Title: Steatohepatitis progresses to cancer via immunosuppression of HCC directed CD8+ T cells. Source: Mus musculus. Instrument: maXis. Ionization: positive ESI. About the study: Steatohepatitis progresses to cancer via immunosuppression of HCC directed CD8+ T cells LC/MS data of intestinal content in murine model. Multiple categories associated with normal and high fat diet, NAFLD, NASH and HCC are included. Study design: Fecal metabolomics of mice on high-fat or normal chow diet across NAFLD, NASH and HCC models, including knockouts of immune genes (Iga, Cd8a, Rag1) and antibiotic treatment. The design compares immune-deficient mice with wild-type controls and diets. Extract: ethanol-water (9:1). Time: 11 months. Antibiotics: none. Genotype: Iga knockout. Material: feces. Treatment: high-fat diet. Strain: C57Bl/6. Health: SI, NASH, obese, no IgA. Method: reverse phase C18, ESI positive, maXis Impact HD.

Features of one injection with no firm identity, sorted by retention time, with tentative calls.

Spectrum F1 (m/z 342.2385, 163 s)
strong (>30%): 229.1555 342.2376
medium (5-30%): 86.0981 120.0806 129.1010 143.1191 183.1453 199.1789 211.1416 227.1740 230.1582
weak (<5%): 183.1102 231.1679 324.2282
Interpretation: By mass alone: 143.1191 C7H15N2O+, 120.0806 C8H10N+. Tentative formulas, best first: C17H32N3O4+, score 0.47. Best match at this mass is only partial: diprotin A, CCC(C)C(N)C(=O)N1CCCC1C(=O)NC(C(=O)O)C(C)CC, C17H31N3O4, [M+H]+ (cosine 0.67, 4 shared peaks).

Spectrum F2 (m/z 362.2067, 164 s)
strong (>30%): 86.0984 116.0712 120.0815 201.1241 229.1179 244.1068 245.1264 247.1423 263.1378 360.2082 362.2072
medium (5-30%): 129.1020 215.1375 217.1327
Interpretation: Ion formula probably C19H28N3O4+. This scan alone may not settle the call.

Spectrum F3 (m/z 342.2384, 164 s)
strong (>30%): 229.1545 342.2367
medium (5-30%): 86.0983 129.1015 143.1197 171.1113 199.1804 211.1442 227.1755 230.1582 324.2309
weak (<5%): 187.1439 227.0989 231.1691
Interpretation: Tentative formulas, best first: C17H32N3O4+, score 0.68. If right, neutral C17H31N3O4, [M+H]+. Assuming C17H32N3O4+: peaks explained: 324.2309 C17H30N3O3+, 229.1545 C11H21N2O3+, 227.1755 C12H23N2O2+, 211.1442 C11H19N2O2+, 199.1804 C11H23N2O+, 187.1439 C9H19N2O2+. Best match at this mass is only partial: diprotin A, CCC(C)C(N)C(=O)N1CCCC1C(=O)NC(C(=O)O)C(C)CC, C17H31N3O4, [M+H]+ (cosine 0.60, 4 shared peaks).

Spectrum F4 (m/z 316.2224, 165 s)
strong (>30%): 86.0983 132.1028 [C6H14NO2+] 157.1334 [C8H17N2O+] 185.1300 [C9H17N2O2+] 188.0699
medium (5-30%): 120.0820 [C8H10N+] 129.0996 146.0586 158.1338 186.1322 203.1381 205.1001 245.1831 316.2234 [C15H30N3O4+ (precursor)]
Interpretation: Ion C15H30N3O4+, likely [M+H]+ of C15H29N3O4; structure open. This scan alone may not settle the call. (p = 0.73).
Structure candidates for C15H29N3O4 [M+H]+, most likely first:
Leu-Ala-Leu, CC(C)CC(N)C(=O)NC(C)C(=O)NC(CC(C)C)C(=O)O: 12%
Ala-Ile-Ile, CCC(C)C(NC(=O)C(NC(=O)C(C)N)C(C)CC)C(=O)O: 6%
Ala-Leu-Leu, CC(C)CC(NC(=O)C(CC(C)C)NC(=O)C(C)N)C(=O)O: 5%
Ile-Ala-Ile, CCC(C)C(N)C(=O)NC(C)C(=O)NC(C(=O)O)C(C)CC: 4%
Ala-Ile-Leu, CCC(C)C(NC(=O)C(C)N)C(=O)NC(CC(C)C)C(=O)O: 4%
something else: 69%

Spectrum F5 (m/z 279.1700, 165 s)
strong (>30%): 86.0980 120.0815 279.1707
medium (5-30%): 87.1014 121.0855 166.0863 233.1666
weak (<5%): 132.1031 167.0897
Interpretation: Composition C15H23N2O3+; not identified further. This scan alone may not settle the call.

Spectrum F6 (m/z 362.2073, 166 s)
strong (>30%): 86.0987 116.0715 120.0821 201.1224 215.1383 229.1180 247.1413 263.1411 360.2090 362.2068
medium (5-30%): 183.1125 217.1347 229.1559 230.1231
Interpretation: Ion formula probably C19H28N3O4+. This scan alone may not settle the call.

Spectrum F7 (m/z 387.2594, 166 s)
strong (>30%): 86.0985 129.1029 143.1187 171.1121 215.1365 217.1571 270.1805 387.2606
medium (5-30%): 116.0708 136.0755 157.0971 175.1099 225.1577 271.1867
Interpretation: Ion formula probably C18H35N4O5+. This ion alone may not settle the call.

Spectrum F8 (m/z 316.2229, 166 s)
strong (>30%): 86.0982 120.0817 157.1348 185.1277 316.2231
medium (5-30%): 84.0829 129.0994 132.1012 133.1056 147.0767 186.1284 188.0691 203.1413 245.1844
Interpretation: Ion formula probably C15H30N3O4+. This scan alone may not settle the call.

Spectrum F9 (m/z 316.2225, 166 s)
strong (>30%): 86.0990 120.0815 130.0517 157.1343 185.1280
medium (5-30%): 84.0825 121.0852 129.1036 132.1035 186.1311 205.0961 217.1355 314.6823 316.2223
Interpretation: Composition C15H30N3O4+; not identified further. This scan alone may not settle the call.

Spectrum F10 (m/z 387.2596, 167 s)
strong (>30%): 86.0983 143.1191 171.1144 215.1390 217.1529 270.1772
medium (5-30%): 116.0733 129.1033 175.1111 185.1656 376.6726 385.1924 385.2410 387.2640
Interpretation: By mass alone: 143.1191 C7H15N2O+, 129.1033 C6H13N2O+.

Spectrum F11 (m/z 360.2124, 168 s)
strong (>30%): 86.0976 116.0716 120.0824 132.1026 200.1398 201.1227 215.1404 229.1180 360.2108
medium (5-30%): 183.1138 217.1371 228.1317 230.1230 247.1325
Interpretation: By mass alone: 132.1026 C6H14NO2+, 116.0716 C5H10NO2+, 86.0976 C5H12N+.

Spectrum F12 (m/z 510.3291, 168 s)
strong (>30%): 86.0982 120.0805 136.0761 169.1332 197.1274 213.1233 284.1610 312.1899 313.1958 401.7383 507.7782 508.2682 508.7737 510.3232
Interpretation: By mass alone: 120.0805 C8H10N+.

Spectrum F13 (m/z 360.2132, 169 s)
strong (>30%): 86.0986 116.0717 [C5H10NO2+] 120.0829 132.1033 [C6H14NO2+] 201.1248 [C9H17N2O3+] 228.1346 [C10H18N3O3+] 229.1193 [C10H17N2O4+] 247.1279 360.2121 [C16H30N3O6+ (precursor)]
medium (5-30%): 143.1171 183.1126 [C9H15N2O2+] 215.1366 245.1267 263.1395 [C14H19N2O3+ loss of C2H11NO3]
Interpretation: Ion formula probably C16H30N3O6+. (p = 0.56).
Structure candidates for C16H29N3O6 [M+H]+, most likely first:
Leu-Asp-Leu, CC(C)CC(N)C(=O)NC(CC(=O)O)C(=O)NC(CC(C)C)C(=O)O: 14%
Ile-Asp-Ile, CCC(C)C(N)C(=O)NC(CC(=O)O)C(=O)NC(C(=O)O)C(C)CC: 7%
Asp-Ile-Leu, CCC(C)C(NC(=O)C(N)CC(=O)O)C(=O)NC(CC(C)C)C(=O)O: 6%
Leu-Asp-Ile, CCC(C)C(NC(=O)C(CC(=O)O)NC(=O)C(N)CC(C)C)C(=O)O: 6%
Asp-Ile-Ile, CCC(C)C(NC(=O)C(NC(=O)C(N)CC(=O)O)C(C)CC)C(=O)O: 6%
something else: 61%

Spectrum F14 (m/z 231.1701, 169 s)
strong (>30%): 86.0960 [C5H12N+] 160.1342 [C8H18NO2+ loss of C3H5NO]
medium (5-30%): 111.0845 115.0383 157.1331 161.1323 185.1308 195.0914 213.1233 231.1704 [C11H23N2O3+ (precursor)]
weak (<5%): 181.1058 199.0945 204.8307 214.1769
Interpretation: Ion C11H23N2O3+, likely [M+H]+ of C11H22N2O3; structure open. This scan alone may not settle the call. (p = 0.85)

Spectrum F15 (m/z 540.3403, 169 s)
strong (>30%): 183.1486 427.2551 [C20H35N4O6+] 540.3384 [C26H46N5O7+ (precursor)]
medium (5-30%): 86.0978 120.0812 [C8H10N+] 126.0536 [C4H6N4O+•] 136.0746 [C6H8N4+•] 201.1289 [C14H17O+] 211.1396 233.1484 308.1941 [C11H26N5O5+] 330.2013 [C10H28N5O7+] 428.2568
weak (<5%): 277.1181
Interpretation: Ion C26H46N5O7+, likely [M+H]+ of C26H45N5O7; structure open. Class: Polypeptides. This scan alone may not settle the call. (p = 0.82).
Structure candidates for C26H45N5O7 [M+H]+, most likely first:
CCC(C)C(N)C(=O)N1CCCC1C(=O)N1CCCC1C(=O)NC(CC(C)C)C(=O)NC(C(=O)O)C(C)O: 9%
CCC(C)C(N)C(=O)N1CCCC1C(=O)N1CCCC1C(=O)NC(C(=O)NC(C(=O)O)C(C)O)C(C)CC (in silico): 4%
something else: 87%

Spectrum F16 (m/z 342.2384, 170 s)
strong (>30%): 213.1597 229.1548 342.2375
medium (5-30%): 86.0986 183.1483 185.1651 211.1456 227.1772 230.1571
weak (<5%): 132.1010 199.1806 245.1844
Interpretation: Tentative formulas, best first: C17H32N3O4+, score 0.31. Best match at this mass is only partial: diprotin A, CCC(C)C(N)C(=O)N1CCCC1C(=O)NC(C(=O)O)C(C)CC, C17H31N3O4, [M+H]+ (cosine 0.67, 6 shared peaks).

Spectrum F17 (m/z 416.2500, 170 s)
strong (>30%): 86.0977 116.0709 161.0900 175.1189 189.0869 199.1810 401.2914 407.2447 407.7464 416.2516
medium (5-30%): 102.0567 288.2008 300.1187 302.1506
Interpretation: By mass alone: 116.0709 C5H10NO2+.

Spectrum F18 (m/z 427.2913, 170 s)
strong (>30%): 215.1388 [C10H19N2O3+] 425.2713
medium (5-30%): 86.0976 [C5H12N+] 116.0718 [C5H10NO2+] 169.1333 [C9H17N2O+] 183.1464 185.1636 187.1084 [C8H15N2O3+] 197.1294 [C10H17N2O2+] 211.1461 229.1576 [C14H19N3+•] 425.1817 425.7686 427.2944 [C21H39N4O5+ (precursor)]
Interpretation: Ion C21H39N4O5+, likely [M+H]+ of C21H38N4O5; structure open. This scan alone may not settle the call. (p = 0.90)

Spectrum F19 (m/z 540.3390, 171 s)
strong (>30%): 427.2539 540.3405 [C26H46N5O7+ (precursor)]
medium (5-30%): 86.0977 [C5H12N+] 126.0561 [C6H8NO2+] 183.1489 211.1446 [C11H19N2O2+] 215.1401 [C10H19N2O3+] 330.2006 [C10H28N5O7+] 428.2557
weak (<5%): 120.0804 [C8H10N+] 184.1544 201.1277 [C14H17O+] 229.1541 537.3097
Interpretation: Ion C26H46N5O7+, likely [M+H]+ of C26H45N5O7; structure open. (p = 0.76).
Structure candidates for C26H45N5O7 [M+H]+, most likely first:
CCC(C)C(N)C(=O)N1CCCC1C(=O)N1CCCC1C(=O)NC(CC(C)C)C(=O)NC(C(=O)O)C(C)O: 28%
CCC(C)C(N)C(=O)N1CCCC1C(=O)N1CCCC1C(=O)NC(C(=O)NC(C(=O)O)C(C)O)C(C)CC (in silico): 9%
something else: 63%

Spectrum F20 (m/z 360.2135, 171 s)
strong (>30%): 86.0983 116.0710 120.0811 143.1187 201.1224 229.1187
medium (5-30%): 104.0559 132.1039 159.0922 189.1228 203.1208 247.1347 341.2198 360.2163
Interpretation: Ion formula probably C16H30N3O6+.

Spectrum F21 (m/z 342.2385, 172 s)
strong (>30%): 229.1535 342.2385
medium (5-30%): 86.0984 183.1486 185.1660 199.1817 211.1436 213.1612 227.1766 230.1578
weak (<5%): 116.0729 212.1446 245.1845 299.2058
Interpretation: Composition C17H32N3O4+; not identified further. This scan alone may not settle the call.

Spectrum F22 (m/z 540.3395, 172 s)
strong (>30%): 427.2550 [C20H35N4O6+] 540.3400 [C26H46N5O7+ (precursor)]
medium (5-30%): 86.0983 183.1487 211.1430 [C9H17N5O+•] 330.2014 [C10H28N5O7+] 428.2621 538.2518
weak (<5%): 116.0704 [C5H10NO2+] 120.0826 126.0553 [C6H8NO2+] 136.0763 [C8H10NO+] 229.1553 [C11H21N2O3+] 507.5082
Interpretation: Ion C26H46N5O7+, likely [M+H]+ of C26H45N5O7; structure open. Class: Polypeptides. (p = 0.85).
Structure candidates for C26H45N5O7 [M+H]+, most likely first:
CCC(C)C(N)C(=O)N1CCCC1C(=O)N1CCCC1C(=O)NC(CC(C)C)C(=O)NC(C(=O)O)C(C)O: 11%
CCC(C)C(N)C(=O)N1CCCC1C(=O)N1CCCC1C(=O)NC(C(=O)NC(C(=O)O)C(C)O)C(C)CC (in silico): 5%
something else: 84%

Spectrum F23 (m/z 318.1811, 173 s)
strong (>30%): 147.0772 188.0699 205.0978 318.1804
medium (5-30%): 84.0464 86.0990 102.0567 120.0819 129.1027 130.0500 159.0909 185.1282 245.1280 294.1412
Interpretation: By mass alone: 147.0772 C5H11N2O3+, 130.0500 C5H8NO3+, 129.1027 C6H13N2O+, 120.0819 C8H10N+.

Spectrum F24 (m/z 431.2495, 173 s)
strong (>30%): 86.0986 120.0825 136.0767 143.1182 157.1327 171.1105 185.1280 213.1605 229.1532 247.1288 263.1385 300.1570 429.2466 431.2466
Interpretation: By mass alone: 136.0767 C8H10NO+.

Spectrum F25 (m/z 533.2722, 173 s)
strong (>30%): 86.0991 129.1020 [C6H13N2O+] 157.0971 [C7H13N2O2+] 234.1217 271.1395 390.2163 [C19H28N5O4+] 418.2122 530.3148 533.2740 [C25H37N6O7+ (precursor)]
medium (5-30%): 87.0573 120.0800 229.1564 [C11H21N2O3+] 263.1363 [C9H19N4O5+] 531.2820
Interpretation: [M+H]+ of C25H36N6O7; a weak lead is CC(C)C(NC(=O)CN)C(=O)NC(CC(N)=O)C(=O)NC(Cc1ccccc1)C(=O)N1CCCC1C(=O)O or something close to it. (p = 0.51).
Structure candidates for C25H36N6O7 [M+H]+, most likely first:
CC(C)C(NC(=O)CN)C(=O)NC(CC(N)=O)C(=O)NC(Cc1ccccc1)C(=O)N1CCCC1C(=O)O: 36%
CCC(N)C(=O)NC(C)C(=O)NC(CC(N)=O)C(=O)NC(Cc1ccccc1)C(=O)N1CCCC1C(=O)O (in silico): 5%
something else: 59%

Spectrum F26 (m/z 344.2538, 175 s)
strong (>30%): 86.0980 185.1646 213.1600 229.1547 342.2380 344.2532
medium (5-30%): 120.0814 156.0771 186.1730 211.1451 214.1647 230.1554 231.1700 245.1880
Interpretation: Composition C17H34N3O4+; not identified further. This scan alone may not settle the call.

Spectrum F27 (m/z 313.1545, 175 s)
strong (>30%): 120.0818 [C8H10N+]
medium (5-30%): 86.0970 [C5H12N+] 121.0842 166.0838 313.1553 [C18H21N2O3+ (precursor)]
weak (<5%): 84.0472 103.0549 265.2519 300.1259 311.2033
Interpretation: [M+H]+ of C18H20N2O3; a weak lead is Phe-Phe, NC(Cc1ccccc1)C(=O)NC(Cc1ccccc1)C(=O)O or something close to it. This scan alone may not settle the call. (p = 0.52).
Structure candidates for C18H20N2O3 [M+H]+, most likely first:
Phe-Phe, NC(Cc1ccccc1)C(=O)NC(Cc1ccccc1)C(=O)O: 52%
something else: 48%

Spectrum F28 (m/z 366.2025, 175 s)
strong (>30%): 173.1286 [C8H17N2O2+] 201.1237 [C9H17N2O3+]
medium (5-30%): 86.0989 118.0881 120.0815 [C8H10N+] 166.0862 [C9H12NO2+] 174.1277 [C12H16N+] 202.1226 [C13H16NO+] 253.1179 337.2019 349.2001 364.1804 364.2260 366.2042 [C18H28N3O5+ (precursor)]
Interpretation: [M+H]+ of C18H27N3O5; a weak lead is Ser-Leu-Phe, CC(C)CC(NC(=O)C(N)CO)C(=O)NC(Cc1ccccc1)C(=O)O or something close to it. Class: Polypeptides. (p = 0.52).
Structure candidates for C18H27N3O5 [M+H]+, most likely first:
Ser-Leu-Phe, CC(C)CC(NC(=O)C(N)CO)C(=O)NC(Cc1ccccc1)C(=O)O: 25%
Ser-Ile-Phe, CCC(C)C(NC(=O)C(N)CO)C(=O)NC(Cc1ccccc1)C(=O)O: 7%
something else: 68%

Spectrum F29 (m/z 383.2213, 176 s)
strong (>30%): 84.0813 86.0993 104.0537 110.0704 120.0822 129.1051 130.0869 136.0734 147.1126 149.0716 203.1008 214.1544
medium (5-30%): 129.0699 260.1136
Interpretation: By mass alone: 147.1126 C6H15N2O2+, 130.0869 C6H12NO2+, 129.0699 C10H9+, 84.0813 C5H10N+.
